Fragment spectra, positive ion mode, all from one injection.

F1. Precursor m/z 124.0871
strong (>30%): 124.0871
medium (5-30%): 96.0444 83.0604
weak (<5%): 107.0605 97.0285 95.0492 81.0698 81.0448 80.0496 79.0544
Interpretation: Composition C6H10N3+; not identified further. It comes off at 548 s.

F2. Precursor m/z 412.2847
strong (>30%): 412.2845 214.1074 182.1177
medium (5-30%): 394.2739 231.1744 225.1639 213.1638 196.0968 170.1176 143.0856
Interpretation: Composition C26H38NO3+; not identified further. Likely class: Prenol lipids. It comes off at 541 s.
Peak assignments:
- 412.2845 = precursor
- 394.2739 = C26H36NO2+ (loss of H2O)
- 231.1744 = C16H23O+
- 225.1639 = C17H21+
- 213.1638 = C16H21+
- 196.0968 = C10H14NO3+
- 182.1177 = C10H16NO2+
- 170.1176 = C9H16NO2+
- 143.0856 = C11H11+

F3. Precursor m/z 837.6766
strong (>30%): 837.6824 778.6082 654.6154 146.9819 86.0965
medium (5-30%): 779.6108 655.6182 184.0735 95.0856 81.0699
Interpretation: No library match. Formula: undetermined. Fragments with one fitting formula: 95.0856 C7H11+, 86.0965 C5H12N+, 81.0699 C6H9+. It comes off at 531 s.

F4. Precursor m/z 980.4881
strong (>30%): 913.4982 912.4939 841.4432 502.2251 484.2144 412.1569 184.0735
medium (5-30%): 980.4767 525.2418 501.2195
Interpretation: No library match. Formula: undetermined. It comes off at 540 s.

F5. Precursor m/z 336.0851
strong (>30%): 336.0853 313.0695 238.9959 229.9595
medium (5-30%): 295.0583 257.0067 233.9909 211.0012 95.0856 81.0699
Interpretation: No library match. Formula: undetermined. Fragments with one fitting formula: 95.0856 C7H11+, 81.0699 C6H9+. It comes off at 544 s.

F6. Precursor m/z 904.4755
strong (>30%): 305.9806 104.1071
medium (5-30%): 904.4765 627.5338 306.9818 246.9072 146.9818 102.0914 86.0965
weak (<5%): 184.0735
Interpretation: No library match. Formula: undetermined. Fragments with one fitting formula: 104.1071 C5H14NO+, 102.0914 C5H12NO+, 86.0965 C5H12N+. Commonly read as 104.1071 (choline), though other structures fit. It comes off at 537 s.

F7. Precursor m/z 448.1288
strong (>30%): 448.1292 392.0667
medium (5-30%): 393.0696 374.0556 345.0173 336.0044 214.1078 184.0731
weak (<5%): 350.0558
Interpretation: Likely metal adduct ion. It comes off at 540 s.

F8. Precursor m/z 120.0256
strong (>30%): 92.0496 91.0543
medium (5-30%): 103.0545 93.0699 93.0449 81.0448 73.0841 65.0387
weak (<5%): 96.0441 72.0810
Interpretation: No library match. Formula: undetermined. It comes off at 557 s.

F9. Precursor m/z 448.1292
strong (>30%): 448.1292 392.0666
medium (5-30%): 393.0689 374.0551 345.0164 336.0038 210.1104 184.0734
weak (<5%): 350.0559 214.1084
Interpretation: Likely metal adduct ion. It comes off at 529 s.

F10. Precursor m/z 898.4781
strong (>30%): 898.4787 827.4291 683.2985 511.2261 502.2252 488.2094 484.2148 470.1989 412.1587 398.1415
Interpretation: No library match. Formula: undetermined. It comes off at 550 s.

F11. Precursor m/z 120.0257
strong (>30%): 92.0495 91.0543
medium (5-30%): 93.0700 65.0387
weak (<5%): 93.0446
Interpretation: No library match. Formula: undetermined. It comes off at 533 s.

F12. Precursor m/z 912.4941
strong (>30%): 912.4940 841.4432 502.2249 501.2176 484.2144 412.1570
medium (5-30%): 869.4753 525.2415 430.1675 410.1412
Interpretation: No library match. Formula: undetermined. It comes off at 531 s.

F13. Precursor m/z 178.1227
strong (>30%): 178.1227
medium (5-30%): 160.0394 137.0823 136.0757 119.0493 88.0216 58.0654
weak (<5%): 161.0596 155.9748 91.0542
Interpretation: C11H16NO+; most likely C11H16NO as [M]+. No structure assigned. It comes off at 562 s.
Peak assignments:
- 178.1227 = precursor
- 136.0757 = C8H10NO+ (loss of C3H6)
- 119.0493 = C8H7O+ (loss of C3H9N)
- 91.0542 = C7H7+ (loss of C4H9NO)
- 58.0654 = C3H8N+
Ranked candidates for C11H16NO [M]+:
- 0.34 (2-formylphenyl)methyl-trimethylazanium, C[N+](C)(C)Cc1ccccc1C=O
- 0.18 trimethyl(phenacyl)azanium, C[N+](C)(C)CC(=O)c1ccccc1
- 0.16 (3-formylphenyl)methyl-trimethylazanium, C[N+](C)(C)Cc1cccc(C=O)c1
- 0.05 (4-formylphenyl)methyl-trimethylazanium, C[N+](C)(C)Cc1ccc(C=O)cc1
- 0.27 not listed

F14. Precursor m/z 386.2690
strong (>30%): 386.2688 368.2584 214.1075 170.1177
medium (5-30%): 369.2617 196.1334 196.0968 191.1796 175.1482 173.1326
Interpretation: C24H36NO3+; most likely C24H35NO3 as [M+H]+. No structure assigned. It comes off at 543 s.
Peak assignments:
- 386.2688 = precursor
- 368.2584 = C24H34NO2+ (loss of H2O)
- 196.1334 = C11H18NO2+
- 196.0968 = C10H14NO3+
- 191.1796 = C14H23+
- 175.1482 = C13H19+
- 173.1326 = C13H17+
- 170.1177 = C9H16NO2+

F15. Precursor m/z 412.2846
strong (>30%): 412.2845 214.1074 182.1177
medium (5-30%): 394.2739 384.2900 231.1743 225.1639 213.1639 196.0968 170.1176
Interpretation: Composition C26H38NO3+; not identified further. Likely class: Prenol lipids. It comes off at 530 s.
Peak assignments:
- 412.2845 = precursor
- 394.2739 = C26H36NO2+ (loss of H2O)
- 384.2900 = C25H38NO2+ (loss of CO)
- 231.1743 = C16H23O+
- 225.1639 = C17H21+
- 213.1639 = C16H21+
- 196.0968 = C10H14NO3+
- 182.1177 = C10H16NO2+
- 170.1176 = C9H16NO2+

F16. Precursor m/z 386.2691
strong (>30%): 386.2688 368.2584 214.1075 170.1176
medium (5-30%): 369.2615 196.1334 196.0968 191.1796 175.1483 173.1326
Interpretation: C24H36NO3+; most likely C24H35NO3 as [M+H]+. No structure assigned. It comes off at 532 s.
Peak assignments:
- 386.2688 = precursor
- 368.2584 = C24H34NO2+ (loss of H2O)
- 196.1334 = C11H18NO2+
- 196.0968 = C10H14NO3+
- 191.1796 = C14H23+
- 175.1483 = C13H19+
- 173.1326 = C13H17+
- 170.1176 = C9H16NO2+

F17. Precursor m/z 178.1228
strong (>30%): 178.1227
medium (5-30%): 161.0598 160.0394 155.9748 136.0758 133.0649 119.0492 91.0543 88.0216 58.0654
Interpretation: C11H16NO+; most likely C11H15NO as [M+H]+. No structure assigned. It comes off at 534 s.
Peak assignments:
- 178.1227 = precursor
- 136.0758 = C8H10NO+ (loss of C3H6)
- 133.0649 = C9H9O+ (loss of C2H7N)
- 119.0492 = C8H7O+ (loss of C3H9N)
- 91.0543 = C7H7+ (loss of C4H9NO)
- 58.0654 = C3H8N+

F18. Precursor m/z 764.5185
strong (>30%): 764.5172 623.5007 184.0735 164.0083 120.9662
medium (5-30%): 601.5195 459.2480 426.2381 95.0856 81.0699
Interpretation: Tentative composition C41H76NNaO8P+. It comes off at 558 s.
Peak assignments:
- 764.5172 = precursor
- 623.5007 = C39H68NaO4+
- 601.5195 = C39H69O4+
- 459.2480 = C21H41NaO7P+
- 426.2381 = C20H38NNaO5P+
- 164.0083 = C2H8NNaO4P+
- 95.0856 = C7H11+
- 81.0699 = C6H9+

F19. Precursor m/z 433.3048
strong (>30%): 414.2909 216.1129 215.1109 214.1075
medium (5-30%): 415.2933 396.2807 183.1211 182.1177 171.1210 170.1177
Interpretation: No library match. Formula: undetermined. Fragments with one fitting formula: 170.1177 C9H16NO2+. It comes off at 528 s.

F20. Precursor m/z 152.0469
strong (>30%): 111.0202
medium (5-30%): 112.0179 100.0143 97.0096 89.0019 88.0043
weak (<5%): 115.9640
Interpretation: Tentative composition C6H11KNO+. Another ion of the same compound would help confirm this. It comes off at 547 s.
Peak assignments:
- 111.0202 = C4H8KO+ (loss of C2H3N)

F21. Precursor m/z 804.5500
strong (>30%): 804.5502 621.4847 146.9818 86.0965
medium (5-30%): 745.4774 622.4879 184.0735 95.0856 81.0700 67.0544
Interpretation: A weak lead: PC 36:4, C44H80NO8P, [M+Na]+. It comes off at 548 s.
Peak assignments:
- 804.5502 = precursor
- 745.4774 = C41H71NaO8P+ (loss of C3H9N)
- 146.9818 = C2H5NaO4P+
- 95.0856 = C7H11+
- 86.0965 = C5H12N+
- 81.0700 = C6H9+
- 67.0544 = C5H7+

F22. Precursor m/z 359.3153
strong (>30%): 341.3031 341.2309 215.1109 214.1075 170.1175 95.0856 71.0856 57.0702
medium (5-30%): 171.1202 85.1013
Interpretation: Composition C21H43O4+; not identified further. It comes off at 535 s.

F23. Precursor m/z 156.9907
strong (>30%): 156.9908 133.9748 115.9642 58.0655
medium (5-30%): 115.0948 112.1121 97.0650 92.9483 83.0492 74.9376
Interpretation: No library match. Formula: undetermined. It comes off at 555 s.

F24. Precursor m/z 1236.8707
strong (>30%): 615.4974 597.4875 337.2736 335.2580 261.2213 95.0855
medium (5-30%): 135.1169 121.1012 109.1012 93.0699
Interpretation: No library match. Formula: undetermined. Fragments with one fitting formula: 135.1169 C10H15+, 121.1012 C9H13+, 109.1012 C8H13+, 95.0855 C7H11+, 93.0699 C7H9+. It comes off at 542 s.

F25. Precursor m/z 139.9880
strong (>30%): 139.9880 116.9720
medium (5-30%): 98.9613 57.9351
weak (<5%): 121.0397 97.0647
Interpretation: Likely inorganic or metal-containing ion. It comes off at 528 s.

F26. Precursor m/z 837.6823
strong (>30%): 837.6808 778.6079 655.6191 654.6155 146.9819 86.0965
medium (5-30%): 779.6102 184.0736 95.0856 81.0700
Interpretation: C47H95N2NaO6P+; most likely C47H95N2O6P as [M+Na]+. No structure assigned. A better scan would help confirm this. It comes off at 559 s.
Peak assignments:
- 837.6808 = precursor
- 778.6079 = C44H86NNaO6P+ (loss of C3H9N)
- 654.6155 = C42H81NNaO2+
- 146.9819 = C2H5NaO4P+
- 95.0856 = C7H11+
- 86.0965 = C5H12N+
- 81.0700 = C6H9+

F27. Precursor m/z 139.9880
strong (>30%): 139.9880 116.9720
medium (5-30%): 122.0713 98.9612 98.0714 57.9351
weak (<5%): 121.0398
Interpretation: Likely inorganic or metal-containing ion. A better scan would help confirm this. It comes off at 556 s.

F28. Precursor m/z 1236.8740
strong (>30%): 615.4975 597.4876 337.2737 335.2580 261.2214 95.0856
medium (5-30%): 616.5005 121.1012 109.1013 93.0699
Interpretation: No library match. Formula: undetermined. Fragments with one fitting formula: 121.1012 C9H13+, 109.1013 C8H13+, 95.0856 C7H11+, 93.0699 C7H9+. It comes off at 553 s.

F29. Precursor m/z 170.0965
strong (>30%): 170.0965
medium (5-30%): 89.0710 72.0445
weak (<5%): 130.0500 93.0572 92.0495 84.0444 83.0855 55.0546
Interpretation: Composition C12H12N+; not identified further. It comes off at 546 s.

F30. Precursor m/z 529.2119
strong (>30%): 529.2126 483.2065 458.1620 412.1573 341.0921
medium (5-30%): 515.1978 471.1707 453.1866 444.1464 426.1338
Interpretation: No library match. Formula: undetermined. Mass differences fit CH2O2 to 483.2065. It comes off at 529 s.

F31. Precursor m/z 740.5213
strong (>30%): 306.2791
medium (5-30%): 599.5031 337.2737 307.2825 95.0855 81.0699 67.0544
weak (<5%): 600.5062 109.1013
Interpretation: C41H75NO8P+; most likely C41H74NO8P as [M+H]+. No structure assigned. Likely class: Glycerophospholipids. It comes off at 545 s.
Peak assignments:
- 599.5031 = C39H67O4+
- 337.2737 = C21H37O3+
- 306.2791 = C20H36NO+
- 109.1013 = C8H13+
- 95.0855 = C7H11+
- 81.0699 = C6H9+
- 67.0544 = C5H7+
Ranked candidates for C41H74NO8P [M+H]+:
- 0.30 LNAPE 18:2/N-18:2, CCCCCC=CCC=CCCCCCCCC(=O)NCCOP(=O)(O)OCC(O)COC(=O)CCCCCCCC=CCC=CCCCCC
- 0.70 not listed

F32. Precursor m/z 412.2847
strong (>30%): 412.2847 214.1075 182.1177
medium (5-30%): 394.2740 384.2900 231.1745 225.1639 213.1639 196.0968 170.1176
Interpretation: Composition C26H38NO3+; not identified further. Likely class: Prenol lipids. It comes off at 552 s.
Peak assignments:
- 412.2847 = precursor
- 394.2740 = C26H36NO2+ (loss of H2O)
- 384.2900 = C25H38NO2+ (loss of CO)
- 231.1745 = C16H23O+
- 225.1639 = C17H21+
- 213.1639 = C16H21+
- 196.0968 = C10H14NO3+
- 182.1177 = C10H16NO2+
- 170.1176 = C9H16NO2+

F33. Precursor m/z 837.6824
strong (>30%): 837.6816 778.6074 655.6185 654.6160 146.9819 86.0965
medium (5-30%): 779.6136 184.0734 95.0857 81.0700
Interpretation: C47H95N2NaO6P+; most likely C47H95N2O6P as [M+Na]+. No structure assigned. A better scan would help confirm this. It comes off at 547 s.
Peak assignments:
- 837.6816 = precursor
- 778.6074 = C44H86NNaO6P+ (loss of C3H9N)
- 654.6160 = C42H81NNaO2+
- 146.9819 = C2H5NaO4P+
- 95.0857 = C7H11+
- 86.0965 = C5H12N+
- 81.0700 = C6H9+

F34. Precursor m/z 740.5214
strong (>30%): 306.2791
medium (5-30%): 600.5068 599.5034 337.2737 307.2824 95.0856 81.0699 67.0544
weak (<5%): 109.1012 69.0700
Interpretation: C41H75NO8P+; most likely C41H74NO8P as [M+H]+. No structure assigned. Likely class: Glycerophospholipids. It comes off at 534 s.
Peak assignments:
- 599.5034 = C39H67O4+
- 337.2737 = C21H37O3+
- 306.2791 = C20H36NO+
- 109.1012 = C8H13+
- 95.0856 = C7H11+
- 81.0699 = C6H9+
- 69.0700 = C5H9+
- 67.0544 = C5H7+
Ranked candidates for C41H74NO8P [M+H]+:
- 0.30 LNAPE 18:2/N-18:2, CCCCCC=CCC=CCCCCCCCC(=O)NCCOP(=O)(O)OCC(O)COC(=O)CCCCCCCC=CCC=CCCCCC
- 0.70 not listed

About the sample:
Instrument: Q Exactive
Method: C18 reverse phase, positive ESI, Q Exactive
Material: altertoxin II
Extract: ethyl acetate
Run type: standard
Project: Chemical and Genetic Fungal Diversity
Accession: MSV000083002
